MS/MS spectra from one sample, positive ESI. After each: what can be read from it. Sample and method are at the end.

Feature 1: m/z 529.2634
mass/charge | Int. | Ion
79.890 | 4 | 
159.029 | 5 | C6H7O5+
210.897 | 4 | 
246.134 | 5 | 
333.079 | 24 | C11H18NaO10+
335.095 | 95 | C11H20NaO10+
529.264 | 100 | precursor
ID: Best ion formula, uncertain: C24H42NaO11+. tR 167 s.
Possible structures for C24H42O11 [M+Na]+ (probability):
CC1=C(CCC(C)O)C(C)(C)CC(OC2OC(COC3OCC(O)C(O)C3O)C(O)C(O)C2O)C1, p=0.09
4-Megastigmene-6a,9R-diol 9-[apiosyl-(1->6)-glucoside], CC1=CCCC(C)(C)C1(O)CCC(C)OC1OC(COC2OCC(O)(CO)C2O)C(O)C(O)C1O, p=0.05
none of these, p=0.86

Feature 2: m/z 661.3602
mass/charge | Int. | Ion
95.049 | 53 | C6H7O+
97.065 | 29 | C6H9O+
107.086 | 20 | C8H11+
111.081 | 92 | C7H11O+
121.101 | 21 | C9H13+
123.081 | 52 | C8H11O+
135.080 | 100 | C9H11O+
137.096 | 13 | C9H13O+
139.075 | 33 | C8H11O2+
147.116 | 18 | C11H15+
149.096 | 38 | C10H13O+
157.102 | 20 | C12H13+
159.117 | 28 | C12H15+
161.096 | 33 | C11H13O+
165.091 | 13 | C10H13O2+
171.117 | 12 | C13H15+
175.112 | 42 | C12H15O+
189.127 | 23 | C13H17O+
241.157 | 18 | 
463.284 | 28 | C30H39O4+
481.296 | 27 | C30H41O5+
643.347 | 13 | C36H51O10+
ID: Likely formula C36H52O11 ([M+H]+, ion C36H53O11+). tR 172 s.

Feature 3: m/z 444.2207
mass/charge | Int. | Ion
83.011 | 1 | C2H4NaO2+
95.010 | 2 | C3H4NaO2+
113.021 | 11 | C3H6NaO3+
185.043 | 4 | C6H10NaO5+
201.037 | 6 | C6H10NaO6+
203.053 | 18 | C6H12NaO6+
264.155 | 2 | 
266.174 | 16 | C13H25NNaO3+
282.168 | 6 | C13H25NNaO4+
312.342 | 1 | 
318.993 | 2 | 
409.439 | 1 | 
444.220 | 100 | precursor
ID: Best ion formula, uncertain: C19H35NNaO9+. tR 176 s.

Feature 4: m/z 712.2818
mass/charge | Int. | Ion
93.070 | 4 | C7H9+
99.044 | 4 | C5H7O2+
105.070 | 7 | C8H9+
121.065 | 28 | C8H9O+
125.060 | 6 | C7H9O2+
133.065 | 24 | C9H9O+
143.070 | 6 | C7H11O3+
145.101 | 35 | C11H13+
159.080 | 11 | C11H11O+
159.117 | 14 | C12H15+
169.101 | 7 | C13H13+
173.097 | 89 | C12H13O+
187.112 | 55 | C13H15O+
197.096 | 16 | C14H13O+
205.122 | 26 | C13H17O2+
215.107 | 100 | C14H15O2+
233.118 | 75 | C14H17O3+
337.129 | 13 | C17H21O7+
355.138 | 7 | C17H23O8+
515.299 | 4 | C30H43O7+
ID: Best ion formula, uncertain: C33H46NO16+. tR 205 s.

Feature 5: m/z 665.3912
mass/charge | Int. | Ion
81.070 | 10 | C6H9+
95.086 | 17 | C7H11+
107.086 | 16 | C8H11+
109.065 | 19 | C7H9O+
109.101 | 32 | C8H13+
111.080 | 11 | C7H11O+
113.096 | 36 | C7H13O+
123.117 | 15 | C9H15+
125.096 | 27 | C8H13O+
143.107 | 11 | C8H15O2+
147.117 | 14 | C11H15+
151.112 | 56 | C10H15O+
169.123 | 55 | C10H17O2+
189.127 | 20 | C13H17O+
307.205 | 10 | C22H27O+
325.217 | 11 | C22H29O2+
343.227 | 9 | C22H31O3+
407.296 | 15 | C28H39O2+
425.306 | 12 | C28H41O3+
449.305 | 27 | 
467.316 | 100 | C30H43O4+
485.327 | 94 | C30H45O5+
ID: [M+H]+ of C36H56O11; a weak lead is C=C(C)CCC(=O)C(C)(O)C1C(O)CC2(C)C3CC=C4C(CC(O)C(OC5OC(CO)C(O)C(O)C5O)C4(C)C)C3(C)C(=O)CC12C or something close to it. tR 238 s.

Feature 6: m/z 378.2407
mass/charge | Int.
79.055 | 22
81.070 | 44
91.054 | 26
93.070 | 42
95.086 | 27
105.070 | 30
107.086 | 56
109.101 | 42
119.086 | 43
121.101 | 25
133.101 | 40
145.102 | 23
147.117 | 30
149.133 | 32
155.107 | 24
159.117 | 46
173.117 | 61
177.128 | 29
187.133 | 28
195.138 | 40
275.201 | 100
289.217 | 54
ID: Formula candidates: C18H37NO5P+ (100% of fragment height). The first would be C18H36NO5P as [M+H]+. If C18H37NO5P+: fragment formulas: 275.201 C18H27O2+, 195.138 C12H19O2+, 177.128 C12H17O+, 159.117 C12H15+, 155.107 C9H15O2+, 149.133 C11H17+, 147.117 C11H15+, 145.102 C11H13+, 133.101 C10H13+, 121.101 C9H13+, 119.086 C9H11+, 109.101 C8H13+, 107.086 C8H11+, 105.070 C8H9+, 95.086 C7H11+, 93.070 C7H9+, 91.054 C7H7+, 81.070 C6H9+, 79.055 C6H7+. tR 302 s.

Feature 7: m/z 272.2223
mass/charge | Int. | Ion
90.055 | 100 | C3H8NO2+
95.086 | 5 | C7H11+
109.101 | 6 | C8H13+
195.138 | 15 | C12H19O2+
255.159 | 6 | 
ID: Likely formula C15H29NO3 ([M+H]+, ion C15H30NO3+). Class: Carboxylic acids and derivatives. tR 308 s.
Possible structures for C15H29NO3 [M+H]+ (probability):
2-(dodecanoylamino)propanoic acid, CCCCCCCCCCCC(=O)NC(C)C(=O)O, p=0.19
N-Dodecanoyl-N-methylglycine, CCCCCCCCCCCC(=O)N(C)CC(=O)O, p=0.10
none of these, p=0.71

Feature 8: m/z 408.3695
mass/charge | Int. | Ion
85.102 | 15 | C6H13+
89.060 | 100 | 
126.966 | 4 | 
133.086 | 51 | 
177.112 | 11 | 
191.813 | 5 | 
195.123 | 31 | C8H19O5+
238.009 | 5 | 
391.341 | 37 | C22H47O5+
ID: [M+NH4]+ of C22H46O5; a weak lead is 2-[2-[2-(2-tetradecoxyethoxy)ethoxy]ethoxy]ethanol, CCCCCCCCCCCCCCOCCOCCOCCOCCO or something close to it. tR 343 s.
Possible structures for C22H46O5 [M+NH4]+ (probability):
2-[2-[2-(2-tetradecoxyethoxy)ethoxy]ethoxy]ethanol, CCCCCCCCCCCCCCOCCOCCOCCOCCO, p=0.67
none of these, p=0.33

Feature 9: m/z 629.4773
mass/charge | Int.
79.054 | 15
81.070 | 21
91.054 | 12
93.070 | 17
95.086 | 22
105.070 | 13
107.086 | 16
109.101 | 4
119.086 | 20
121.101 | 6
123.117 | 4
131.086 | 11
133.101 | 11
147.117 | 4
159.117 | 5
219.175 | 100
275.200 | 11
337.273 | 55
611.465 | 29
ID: Mass differences fit H2O to 611.465. Formula candidates: C39H65O6+ (93% of fragment height). The first would be C39H64O6 as [M+H]+. If C39H65O6+: peaks explained: 337.273 C21H37O3+, 275.200 C18H27O2+, 219.175 C15H23O+, 159.117 C12H15+, 147.117 C11H15+, 133.101 C10H13+, 131.086 C10H11+, 123.117 C9H15+, 121.101 C9H13+, 119.086 C9H11+, 109.101 C8H13+, 107.086 C8H11+, 105.070 C8H9+, 95.086 C7H11+, 93.070 C7H9+, 91.054 C7H7+, 81.070 C6H9+, 79.054 C6H7+. tR 370 s.

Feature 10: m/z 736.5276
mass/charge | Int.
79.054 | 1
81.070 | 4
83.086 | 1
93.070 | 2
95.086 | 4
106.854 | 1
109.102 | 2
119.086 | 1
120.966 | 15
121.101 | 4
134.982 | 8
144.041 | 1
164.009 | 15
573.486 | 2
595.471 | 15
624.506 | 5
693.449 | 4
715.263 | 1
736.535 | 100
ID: Fragments with one fitting formula: 121.101 C9H13+, 119.086 C9H11+, 109.102 C8H13+, 95.086 C7H11+, 93.070 C7H9+, 83.086 C6H11+, 81.070 C6H9+, 79.054 C6H7+. tR 462 s.

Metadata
Sample origin: Cucumis melo
Mass spectrometer: Q Exactive
Treatment: Bacillus FZB42
Material: stem 5
Dataset: bacterized plants
